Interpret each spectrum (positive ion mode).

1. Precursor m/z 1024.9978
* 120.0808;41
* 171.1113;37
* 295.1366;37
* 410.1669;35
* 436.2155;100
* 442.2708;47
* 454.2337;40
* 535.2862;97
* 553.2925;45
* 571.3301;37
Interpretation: Low-mass fragments fit 120.0808 C8H10N+. Commonly read as 120.0808 (phenylalanine immonium), though other structures fit. Observed at 6.1 min.

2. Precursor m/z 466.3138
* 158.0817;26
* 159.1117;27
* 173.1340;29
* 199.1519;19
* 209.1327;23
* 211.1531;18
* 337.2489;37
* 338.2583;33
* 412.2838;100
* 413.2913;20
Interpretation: Ion formula C26H44NO6+; adduct and structure open. Observed at 6.2 min.

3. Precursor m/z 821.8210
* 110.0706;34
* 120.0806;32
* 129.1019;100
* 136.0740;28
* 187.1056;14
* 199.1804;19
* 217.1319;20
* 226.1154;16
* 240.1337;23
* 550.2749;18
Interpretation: Low-mass fragments fit 120.0806 C8H10N+. Commonly read as 120.0806 (phenylalanine immonium), though other structures fit. Observed at 6.5 min.

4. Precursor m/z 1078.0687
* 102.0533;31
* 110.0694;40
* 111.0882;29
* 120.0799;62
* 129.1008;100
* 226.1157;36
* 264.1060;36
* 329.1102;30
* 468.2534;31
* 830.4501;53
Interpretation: Low-mass fragments fit 120.0799 C8H10N+, 102.0533 C4H8NO2+. Commonly read as 120.0799 (phenylalanine immonium), though other structures fit. Observed at 6.6 min.

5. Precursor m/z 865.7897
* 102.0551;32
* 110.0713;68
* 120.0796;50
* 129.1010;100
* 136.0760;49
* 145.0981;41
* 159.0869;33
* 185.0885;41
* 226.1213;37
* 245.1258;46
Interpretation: Low-mass fragments fit 136.0760 C8H10NO+, 102.0551 C4H8NO2+. Commonly read as 136.0760 (tyrosine immonium), though other structures fit. Observed at 6.7 min.

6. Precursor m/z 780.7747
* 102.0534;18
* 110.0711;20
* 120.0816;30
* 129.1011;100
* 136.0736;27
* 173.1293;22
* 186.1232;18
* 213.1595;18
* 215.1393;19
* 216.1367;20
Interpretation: Low-mass fragments fit 102.0534 C4H8NO2+. Observed at 6.7 min.

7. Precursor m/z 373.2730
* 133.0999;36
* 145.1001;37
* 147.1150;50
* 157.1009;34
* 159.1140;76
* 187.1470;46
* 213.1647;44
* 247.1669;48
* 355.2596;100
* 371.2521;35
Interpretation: [M+H-2H2O]+ of C24H40O5: cholic acid, CC(CCC(=O)O)C1CCC2C3C(O)CC4CC(O)CCC4(C)C3CC(O)C12C, or an isomer much like it. Observed at 6.8 min.

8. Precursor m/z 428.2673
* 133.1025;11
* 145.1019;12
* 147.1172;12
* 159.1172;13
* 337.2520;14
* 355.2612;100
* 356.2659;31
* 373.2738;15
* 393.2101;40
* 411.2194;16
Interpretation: Low-mass fragments fit 159.1172 C12H15+, 147.1172 C11H15+. Observed at 6.9 min.

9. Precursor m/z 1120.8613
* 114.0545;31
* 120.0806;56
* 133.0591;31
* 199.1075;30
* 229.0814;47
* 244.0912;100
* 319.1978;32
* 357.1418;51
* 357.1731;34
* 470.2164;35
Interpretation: Low-mass fragments fit 120.0806 C8H10N+, 114.0545 C5H8NO2+. Commonly read as 120.0806 (phenylalanine immonium), though other structures fit. Observed at 7.0 min.

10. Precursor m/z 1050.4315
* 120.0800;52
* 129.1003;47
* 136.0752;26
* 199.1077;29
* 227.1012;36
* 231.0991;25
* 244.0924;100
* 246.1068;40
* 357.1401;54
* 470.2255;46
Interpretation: Low-mass fragments fit 120.0800 C8H10N+. Commonly read as 120.0800 (phenylalanine immonium), though other structures fit. Observed at 7.0 min.

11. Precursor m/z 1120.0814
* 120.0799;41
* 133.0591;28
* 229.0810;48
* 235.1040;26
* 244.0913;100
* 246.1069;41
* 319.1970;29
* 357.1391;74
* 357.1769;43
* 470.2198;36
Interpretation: Low-mass fragments fit 120.0799 C8H10N+. Commonly read as 120.0799 (phenylalanine immonium), though other structures fit. Observed at 7.0 min.

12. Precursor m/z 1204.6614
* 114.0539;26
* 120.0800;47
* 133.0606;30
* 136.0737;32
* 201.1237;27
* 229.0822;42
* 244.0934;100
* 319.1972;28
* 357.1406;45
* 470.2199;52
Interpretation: Low-mass fragments fit 120.0800 C8H10N+. Commonly read as 120.0800 (phenylalanine immonium), though other structures fit. Observed at 7.0 min.

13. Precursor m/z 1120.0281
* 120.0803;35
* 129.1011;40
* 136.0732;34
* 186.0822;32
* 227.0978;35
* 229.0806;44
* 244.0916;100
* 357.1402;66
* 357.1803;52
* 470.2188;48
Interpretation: Low-mass fragments fit 120.0803 C8H10N+. Commonly read as 120.0803 (phenylalanine immonium), though other structures fit. Observed at 7.2 min.

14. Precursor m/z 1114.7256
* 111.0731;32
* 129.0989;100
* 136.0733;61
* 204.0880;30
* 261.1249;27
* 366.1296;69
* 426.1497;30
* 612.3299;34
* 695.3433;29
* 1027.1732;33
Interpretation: Unassigned. Observed at 7.7 min.

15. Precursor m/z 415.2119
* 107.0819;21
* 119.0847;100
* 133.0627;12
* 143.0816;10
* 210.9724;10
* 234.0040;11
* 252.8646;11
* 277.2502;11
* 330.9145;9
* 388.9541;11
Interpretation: Ion formula probably C24H31O6+. Observed at 7.8 min.
Peak assignments: 119.0847 = C9H11+

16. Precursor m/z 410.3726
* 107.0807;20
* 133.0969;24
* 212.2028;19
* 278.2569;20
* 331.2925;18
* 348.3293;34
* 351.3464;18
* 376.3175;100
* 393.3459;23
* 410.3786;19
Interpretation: Neutral losses: NH3 to 393.3459. Low-mass fragments fit 107.0807 C3H11N2O2+. Observed at 8.3 min.

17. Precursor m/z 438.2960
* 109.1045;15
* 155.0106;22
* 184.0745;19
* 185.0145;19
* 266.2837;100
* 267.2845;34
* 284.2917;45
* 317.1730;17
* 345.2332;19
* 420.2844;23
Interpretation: Ion formula probably C21H45NO6P+. Observed at 8.9 min.

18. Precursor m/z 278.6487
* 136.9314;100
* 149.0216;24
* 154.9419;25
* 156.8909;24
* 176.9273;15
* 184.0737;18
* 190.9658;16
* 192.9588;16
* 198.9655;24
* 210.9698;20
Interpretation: No confident match or formula. Observed at 9.5 min.

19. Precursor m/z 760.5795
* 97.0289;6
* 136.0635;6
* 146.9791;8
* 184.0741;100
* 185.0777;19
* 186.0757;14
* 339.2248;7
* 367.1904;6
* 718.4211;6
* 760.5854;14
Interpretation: Likely formula C42H82NO8P ([M+H]+, ion C42H83NO8P+). Class: Glycerophospholipids. Observed at 10.8 min.
Peak assignments: 760.5854 = C42H83NO8P+ (precursor); 184.0741 = C12H10NO+; 97.0289 = C5H5O2+

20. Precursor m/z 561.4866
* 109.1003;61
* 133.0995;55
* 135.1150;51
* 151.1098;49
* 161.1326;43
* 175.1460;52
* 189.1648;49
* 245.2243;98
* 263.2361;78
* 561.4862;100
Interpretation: Ion formula C36H65O4+; adduct and structure open. Observed at 11.0 min.

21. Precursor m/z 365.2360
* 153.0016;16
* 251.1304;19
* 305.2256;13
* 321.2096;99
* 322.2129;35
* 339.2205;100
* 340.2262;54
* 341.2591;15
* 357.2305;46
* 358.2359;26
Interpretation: Unknown. Observed at 11.8 min.

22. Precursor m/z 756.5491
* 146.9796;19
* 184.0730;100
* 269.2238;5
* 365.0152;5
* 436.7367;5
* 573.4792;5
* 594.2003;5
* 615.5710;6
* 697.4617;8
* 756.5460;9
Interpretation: Likely formula C42H78NO8P ([M+H]+, ion C42H79NO8P+). Observed at 12.2 min.
Peak assignments: 756.5460 = C42H79NO8P+ (precursor); 615.5710 = C41H75O3+; 269.2238 = C20H29+; 184.0730 = C5H15NO4P+

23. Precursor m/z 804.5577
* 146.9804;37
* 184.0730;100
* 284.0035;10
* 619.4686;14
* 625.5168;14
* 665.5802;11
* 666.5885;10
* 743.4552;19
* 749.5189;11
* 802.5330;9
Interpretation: Tentatively the lipid PC 38:7 (C46H78NO8P, [M+H]+). A better scan would help confirm this. Observed at 13.0 min.
Peak assignments: 184.0730 = C5H15NO4P+

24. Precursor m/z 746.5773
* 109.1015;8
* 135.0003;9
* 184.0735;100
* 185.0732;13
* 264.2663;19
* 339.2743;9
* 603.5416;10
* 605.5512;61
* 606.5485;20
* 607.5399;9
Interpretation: Low-mass fragments fit 109.1015 C8H13+. Observed at 13.0 min.

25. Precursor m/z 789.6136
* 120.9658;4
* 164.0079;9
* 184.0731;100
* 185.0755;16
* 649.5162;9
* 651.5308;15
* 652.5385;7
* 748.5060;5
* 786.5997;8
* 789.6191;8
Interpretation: Ion formula probably C44H87NO8P+. What was isolated is the M+1 isotope of that ion. Observed at 13.7 min.

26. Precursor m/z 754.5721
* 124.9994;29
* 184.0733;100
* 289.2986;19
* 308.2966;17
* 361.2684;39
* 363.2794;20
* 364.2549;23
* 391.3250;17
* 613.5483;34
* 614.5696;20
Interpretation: Ion formula probably C43H81NO7P+. Class: Glycerophospholipids. Observed at 14.1 min.
Peak assignments: 184.0733 = C5H15NO4P+; 124.9994 = C2H6O4P+

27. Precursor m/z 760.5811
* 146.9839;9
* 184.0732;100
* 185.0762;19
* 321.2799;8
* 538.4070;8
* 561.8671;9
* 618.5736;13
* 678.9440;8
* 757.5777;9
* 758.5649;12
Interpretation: Likely the lipid PC 34:1 (C42H82NO8P, [M+H]+). Observed at 14.2 min.
Peak assignments: 321.2799 = C21H37O2+; 184.0732 = C5H15NO4P+; 146.9839 = C4H4O4P+

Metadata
Organism or sample type: Mus musculus
Mass spectrometer: maXis
Preparation in this study: Aqueous and organic extraction fractions; LC-MS on a Bruker maXis QTOF.
Extract: aqueous
Project: Mouse dataset
Tags: Mouse
